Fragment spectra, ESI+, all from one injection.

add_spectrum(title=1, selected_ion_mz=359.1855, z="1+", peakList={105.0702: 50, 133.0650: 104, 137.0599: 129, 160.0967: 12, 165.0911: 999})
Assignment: Likely formula C21H26O5 ([M+H]+, ion C21H27O5+). Observed at 1215 s.
Ranked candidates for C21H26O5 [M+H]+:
  CC=Cc1cc(OC)c(OC(C)Cc2ccc(O)c(OC)c2)c(OC)c1 0.37
  not listed 0.63
Peaks:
  105.0702 C8H9+
  133.0650 C9H9O+
  137.0599 C8H9O2+
  165.0911 C10H13O2+

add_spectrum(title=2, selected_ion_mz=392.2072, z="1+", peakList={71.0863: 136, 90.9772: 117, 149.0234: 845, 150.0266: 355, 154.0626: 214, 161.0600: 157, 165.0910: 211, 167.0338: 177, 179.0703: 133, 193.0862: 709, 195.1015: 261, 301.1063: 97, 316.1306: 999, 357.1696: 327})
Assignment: Tentative composition C21H30NO6+. Observed at 1219 s.
Peaks:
  71.0863 C5H11+
  149.0234 C8H5O3+
  154.0626 C8H10O3+•
  161.0600 C10H9O2+
  165.0910 C10H13O2+
  167.0338 C8H7O4+
  179.0703 C10H11O3+
  193.0862 C11H13O3+
  195.1015 C11H15O3+
  316.1306 C18H20O5+•
  357.1696 C21H25O5+

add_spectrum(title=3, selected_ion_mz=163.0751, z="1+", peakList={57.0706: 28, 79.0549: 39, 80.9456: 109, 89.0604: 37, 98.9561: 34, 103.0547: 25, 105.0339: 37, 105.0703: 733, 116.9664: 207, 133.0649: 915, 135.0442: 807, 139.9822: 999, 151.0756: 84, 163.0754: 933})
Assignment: The ion is C10H11O2+. Observed at 1224 s.
Ranked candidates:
  Safrole, C=CCc1ccc2c(c1)OCO2 as [M+H]+ 0.13
  1-(1,3-benzodioxol-5-yl)propan-2-ol, CC(O)Cc1ccc2c(c1)OCO2 as [M+H-H2O]+ 0.10
  1-(3,4-Methylenedioxyphenyl)-propane-1-ol, CCC(O)c1ccc2c(c1)OCO2 as [M+H-H2O]+ 0.07
  not listed 0.70
Peaks:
  105.0703 C8H9+
  133.0649 C9H9O+
  135.0442 C8H7O2+
  163.0754 precursor

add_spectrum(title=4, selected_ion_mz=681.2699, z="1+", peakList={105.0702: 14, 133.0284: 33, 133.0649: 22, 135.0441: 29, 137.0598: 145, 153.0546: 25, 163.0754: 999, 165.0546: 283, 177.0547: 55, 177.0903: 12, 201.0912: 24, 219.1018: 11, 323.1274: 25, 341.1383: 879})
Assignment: Tentative composition C40H41O10+. Observed at 1224 s.
Peaks:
  137.0598 C8H9O2+
  163.0754 C10H11O2+
  165.0546 C9H9O3+
  177.0547 C10H9O3+
  341.1383 C20H21O5+

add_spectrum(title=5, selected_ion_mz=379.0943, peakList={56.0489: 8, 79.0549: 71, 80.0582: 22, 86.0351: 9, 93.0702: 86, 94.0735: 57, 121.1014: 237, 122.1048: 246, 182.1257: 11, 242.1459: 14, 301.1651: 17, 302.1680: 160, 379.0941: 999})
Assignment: Low-mass fragments fit 121.1014 C9H13+, 93.0702 C7H9+, 79.0549 C6H7+. Observed at 1225 s.

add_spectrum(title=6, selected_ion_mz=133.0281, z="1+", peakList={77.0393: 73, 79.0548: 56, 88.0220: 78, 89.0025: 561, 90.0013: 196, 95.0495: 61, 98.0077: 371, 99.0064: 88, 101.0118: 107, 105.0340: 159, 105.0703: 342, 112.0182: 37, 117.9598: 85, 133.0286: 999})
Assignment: The ion is C8H5O2+. Possibly formed in the source. Observed at 1226 s.

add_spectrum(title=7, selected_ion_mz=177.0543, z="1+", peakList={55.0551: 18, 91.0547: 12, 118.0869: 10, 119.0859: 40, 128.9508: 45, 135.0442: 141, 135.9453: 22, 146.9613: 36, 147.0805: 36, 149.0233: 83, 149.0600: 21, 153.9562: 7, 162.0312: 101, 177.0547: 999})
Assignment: Neutral losses: CO to 149.0600, C2H4 to 149.0233, C2H2O to 135.0442. Low-mass fragments fit 149.0233 C8H5O3+, 91.0547 C7H7+. Observed at 1227 s.

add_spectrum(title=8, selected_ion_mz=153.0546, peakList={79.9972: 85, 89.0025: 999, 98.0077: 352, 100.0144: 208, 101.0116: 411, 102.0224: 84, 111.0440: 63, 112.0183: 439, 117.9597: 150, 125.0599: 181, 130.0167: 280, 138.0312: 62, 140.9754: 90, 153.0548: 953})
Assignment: Neutral losses: CO to 125.0599. Low-mass fragments fit 125.0599 C7H9O2+, 111.0440 C6H7O2+. Observed at 1227 s.

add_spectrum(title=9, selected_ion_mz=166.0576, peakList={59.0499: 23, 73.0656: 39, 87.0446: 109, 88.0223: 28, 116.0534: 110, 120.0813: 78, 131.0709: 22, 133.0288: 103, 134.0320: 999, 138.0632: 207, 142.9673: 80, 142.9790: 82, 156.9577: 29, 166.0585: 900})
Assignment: Neutral losses: CO to 138.0632, CH4O to 134.0320. Low-mass fragments fit 120.0813 C8H10N+, 87.0446 C4H7O2+. Observed at 1228 s.

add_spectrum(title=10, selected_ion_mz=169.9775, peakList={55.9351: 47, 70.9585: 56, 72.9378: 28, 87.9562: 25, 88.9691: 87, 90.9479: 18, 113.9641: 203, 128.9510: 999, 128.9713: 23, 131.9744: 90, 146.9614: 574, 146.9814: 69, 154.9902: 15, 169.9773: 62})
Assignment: Likely inorganic or metal-containing ion. Observed at 1237 s.

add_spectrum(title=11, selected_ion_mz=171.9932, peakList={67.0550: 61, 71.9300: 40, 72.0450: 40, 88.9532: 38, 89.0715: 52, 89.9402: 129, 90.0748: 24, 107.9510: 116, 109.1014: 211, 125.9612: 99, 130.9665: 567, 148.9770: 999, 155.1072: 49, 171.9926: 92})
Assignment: Probably not a sample metabolite as such: iron adduct ion, FeC4H8N2O2+. Observed at 1239 s.

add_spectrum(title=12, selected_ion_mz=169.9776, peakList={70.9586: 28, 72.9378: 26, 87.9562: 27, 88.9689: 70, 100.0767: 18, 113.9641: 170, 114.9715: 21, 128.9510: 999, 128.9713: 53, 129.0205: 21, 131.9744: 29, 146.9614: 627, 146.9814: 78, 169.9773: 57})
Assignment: Likely inorganic or metal-containing ion. Observed at 1264 s.

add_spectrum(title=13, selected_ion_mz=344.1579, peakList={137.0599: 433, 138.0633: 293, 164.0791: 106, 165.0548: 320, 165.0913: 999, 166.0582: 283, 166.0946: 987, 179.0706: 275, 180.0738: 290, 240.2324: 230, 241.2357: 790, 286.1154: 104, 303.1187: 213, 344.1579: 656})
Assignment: The ion is C20H23O5+. What was isolated is the M+1 isotope of that ion. Observed at 1268 s.

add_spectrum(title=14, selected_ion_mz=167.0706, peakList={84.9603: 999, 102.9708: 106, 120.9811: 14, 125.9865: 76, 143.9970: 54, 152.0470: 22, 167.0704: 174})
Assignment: Tentative composition C9H11O3+. The call may need more than this one scan. Much of the strong signal is not assigned to this ion. Observed at 1269 s.

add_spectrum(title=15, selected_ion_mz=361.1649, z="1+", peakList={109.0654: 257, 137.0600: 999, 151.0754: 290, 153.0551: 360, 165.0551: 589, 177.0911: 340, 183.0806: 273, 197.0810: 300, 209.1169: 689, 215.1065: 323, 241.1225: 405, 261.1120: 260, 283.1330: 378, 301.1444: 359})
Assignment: Likely formula C20H24O6 ([M+H]+, ion C20H25O6+). Observed at 1271 s.
Peaks:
  109.0654 C7H9O+
  137.0600 C8H9O2+
  151.0754 C9H11O2+
  153.0551 C8H9O3+
  165.0551 C9H9O3+
  177.0911 C11H13O2+
  183.0806 C13H11O+
  197.0810 C10H13O4+
  209.1169 C12H17O3+
  215.1065 C14H15O2+
  241.1225 C16H17O2+
  261.1120 C15H17O4+
  283.1330 C18H19O3+
  301.1444 C18H21O4+

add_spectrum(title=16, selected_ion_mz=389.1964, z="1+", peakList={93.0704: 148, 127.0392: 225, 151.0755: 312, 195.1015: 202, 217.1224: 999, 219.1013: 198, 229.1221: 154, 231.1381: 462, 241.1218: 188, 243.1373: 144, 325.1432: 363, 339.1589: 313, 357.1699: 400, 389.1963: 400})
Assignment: Likely formula C22H28O6 ([M+H]+, ion C22H29O6+). Observed at 1274 s.
Peaks:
  93.0704 C7H9+
  127.0392 C6H7O3+
  151.0755 C9H11O2+
  195.1015 C11H15O3+
  217.1224 C14H17O2+
  219.1013 C13H15O3+
  229.1221 C15H17O2+
  231.1381 C15H19O2+
  241.1218 C16H17O2+
  325.1432 C20H21O4+
  339.1589 C21H23O4+
  357.1699 C21H25O5+
  389.1963 precursor

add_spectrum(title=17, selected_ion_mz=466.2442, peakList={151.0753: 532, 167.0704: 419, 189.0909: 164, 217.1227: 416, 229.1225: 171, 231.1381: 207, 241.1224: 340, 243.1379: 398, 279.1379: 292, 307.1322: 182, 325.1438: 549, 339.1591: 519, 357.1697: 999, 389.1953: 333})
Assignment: Likely formula C24H32O8 ([M+NH4]+, ion C24H36NO8+). Observed at 1276 s.
Peaks:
  151.0753 C9H11O2+
  167.0704 C9H11O3+
  189.0909 C12H13O2+
  217.1227 C14H17O2+
  229.1225 C15H17O2+
  231.1381 C15H19O2+
  241.1224 C16H17O2+
  243.1379 C16H19O2+
  339.1591 C21H23O4+
  357.1697 C21H25O5+

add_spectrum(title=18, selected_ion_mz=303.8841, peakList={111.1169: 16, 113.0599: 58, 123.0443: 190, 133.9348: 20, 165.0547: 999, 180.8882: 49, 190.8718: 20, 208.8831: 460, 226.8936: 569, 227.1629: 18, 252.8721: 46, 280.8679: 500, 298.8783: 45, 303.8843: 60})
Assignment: Likely inorganic or metal-containing ion. Observed at 1281 s.

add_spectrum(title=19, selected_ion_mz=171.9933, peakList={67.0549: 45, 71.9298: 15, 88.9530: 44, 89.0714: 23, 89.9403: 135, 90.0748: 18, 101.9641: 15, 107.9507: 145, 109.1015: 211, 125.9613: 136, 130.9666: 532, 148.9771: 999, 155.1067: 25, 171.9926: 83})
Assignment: Likely inorganic or metal-containing ion. Observed at 1285 s.

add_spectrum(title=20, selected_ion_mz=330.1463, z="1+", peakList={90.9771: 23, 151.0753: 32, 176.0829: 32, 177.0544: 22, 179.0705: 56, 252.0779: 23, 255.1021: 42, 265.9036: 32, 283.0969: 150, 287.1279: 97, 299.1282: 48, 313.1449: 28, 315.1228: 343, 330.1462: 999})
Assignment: Candidate ion formulas, none certain: C17H20N3O4+ 0.08. Observed at 1288 s.

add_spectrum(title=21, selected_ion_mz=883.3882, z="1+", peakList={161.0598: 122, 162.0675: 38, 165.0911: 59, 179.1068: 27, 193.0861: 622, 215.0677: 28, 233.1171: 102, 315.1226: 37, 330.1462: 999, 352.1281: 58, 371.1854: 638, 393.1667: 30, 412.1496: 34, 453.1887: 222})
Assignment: Likely C=CCc1cc(OC)c(OC(C)C(OC(C)=O)c2ccc(OC)c(OC)c2)c(OC)c1 or a close isomer (C24H30O7, [2M+Na]+). Another ion of the same compound would help confirm this. Observed at 1289 s.
Peaks:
  161.0598 C10H9O2+
  165.0911 C10H13O2+
  193.0861 C11H13O3+
  233.1171 C14H17O3+
  330.1462 C19H22O5+•
  371.1854 C22H27O5+
  453.1887 C24H30NaO7+

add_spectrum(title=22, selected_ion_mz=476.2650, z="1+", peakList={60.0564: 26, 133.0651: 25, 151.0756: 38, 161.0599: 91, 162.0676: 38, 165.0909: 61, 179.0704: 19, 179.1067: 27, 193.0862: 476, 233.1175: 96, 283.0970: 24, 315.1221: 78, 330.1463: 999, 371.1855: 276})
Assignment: Likely formula C26H34O7 ([M+NH4]+, ion C26H38NO7+). Observed at 1290 s.
Peaks:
  161.0599 C10H9O2+
  165.0909 C10H13O2+
  193.0862 C11H13O3+
  233.1175 C14H17O3+
  330.1463 C19H22O5+•
  371.1855 C22H27O5+

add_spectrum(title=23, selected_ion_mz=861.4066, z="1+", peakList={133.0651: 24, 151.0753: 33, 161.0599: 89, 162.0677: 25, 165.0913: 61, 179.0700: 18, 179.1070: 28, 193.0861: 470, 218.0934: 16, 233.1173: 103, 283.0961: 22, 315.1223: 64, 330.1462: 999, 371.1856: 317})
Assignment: Likely C=CCc1cc(OC)c(OC(C)C(OC(C)=O)c2ccc(OC)c(OC)c2)c(OC)c1 or a close isomer (C24H30O7, [2M+H]+). Another ion of the same compound would help confirm this. Observed at 1290 s.
Peaks:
  161.0599 C10H9O2+
  165.0913 C10H13O2+
  193.0861 C11H13O3+
  233.1173 C14H17O3+
  330.1462 C19H22O5+•
  371.1856 C22H27O5+

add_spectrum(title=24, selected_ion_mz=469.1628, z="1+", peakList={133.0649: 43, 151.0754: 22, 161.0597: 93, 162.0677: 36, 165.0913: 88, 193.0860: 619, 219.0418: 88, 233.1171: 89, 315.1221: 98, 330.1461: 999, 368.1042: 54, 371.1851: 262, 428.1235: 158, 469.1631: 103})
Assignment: Neutral losses: H3PO4 to 371.1851. Low-mass fragments fit 165.0913 C10H13O2+. Observed at 1291 s.

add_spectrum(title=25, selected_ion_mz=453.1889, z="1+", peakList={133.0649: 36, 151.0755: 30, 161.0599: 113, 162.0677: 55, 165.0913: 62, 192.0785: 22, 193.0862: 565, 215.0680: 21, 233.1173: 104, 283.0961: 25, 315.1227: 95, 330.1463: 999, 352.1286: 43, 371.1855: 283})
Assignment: Likely formula C24H30O7 ([M+Na]+, ion C24H30NaO7+). Observed at 1292 s.
Ranked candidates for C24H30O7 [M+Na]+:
  Piperkadsin b, C=CCC1(C(C)C(OC(C)=O)c2ccc(OC)c(OC)c2)C=C(OC)C(OC)=CC1=O 0.19
  C=CCc1cc(OC)c(OC)cc1OC(C)C(OC(C)=O)c1ccc(OC)c(OC)c1 0.15
  C=CCc1ccc(OC)c(OC(C)C(OC(C)=O)c2ccc(OC)c(OC)c2)c1OC 0.04
  not listed 0.62
Peaks:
  161.0599 C10H9O2+
  165.0913 C10H13O2+
  193.0862 C11H13O3+
  233.1173 C14H17O3+
  315.1227 C18H19O5+
  330.1463 C19H22O5+•
  371.1855 C22H27O5+

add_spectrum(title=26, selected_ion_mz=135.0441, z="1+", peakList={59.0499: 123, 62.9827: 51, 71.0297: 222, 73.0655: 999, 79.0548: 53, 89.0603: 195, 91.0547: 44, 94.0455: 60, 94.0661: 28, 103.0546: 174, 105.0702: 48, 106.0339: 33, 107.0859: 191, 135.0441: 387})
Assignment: The ion is C8H7O2+. Possibly formed in the source. Much of the strong signal is not assigned to this ion. Observed at 1294 s.

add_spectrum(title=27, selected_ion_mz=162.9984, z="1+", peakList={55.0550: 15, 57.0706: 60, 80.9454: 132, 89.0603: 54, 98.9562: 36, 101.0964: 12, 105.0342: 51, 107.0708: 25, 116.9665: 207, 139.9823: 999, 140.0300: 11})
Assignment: Likely inorganic or metal-containing ion. Observed at 1308 s.

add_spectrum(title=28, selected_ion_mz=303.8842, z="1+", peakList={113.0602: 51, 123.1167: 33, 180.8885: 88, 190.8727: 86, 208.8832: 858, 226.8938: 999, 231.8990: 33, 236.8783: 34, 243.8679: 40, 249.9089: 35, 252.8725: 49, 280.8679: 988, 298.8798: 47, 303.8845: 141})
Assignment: Likely inorganic or metal-containing ion. Observed at 1309 s.

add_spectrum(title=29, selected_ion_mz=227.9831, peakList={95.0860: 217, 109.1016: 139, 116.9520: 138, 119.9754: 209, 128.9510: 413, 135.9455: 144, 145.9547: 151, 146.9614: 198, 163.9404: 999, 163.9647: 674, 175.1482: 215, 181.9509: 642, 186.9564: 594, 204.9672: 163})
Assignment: Probably not a sample metabolite as such: iron adduct ion, FeC6H8N2O4+. Observed at 1311 s.

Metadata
Sample origin: Piper nigrum
Acquired on: Q Exactive
Material: leaf
Project: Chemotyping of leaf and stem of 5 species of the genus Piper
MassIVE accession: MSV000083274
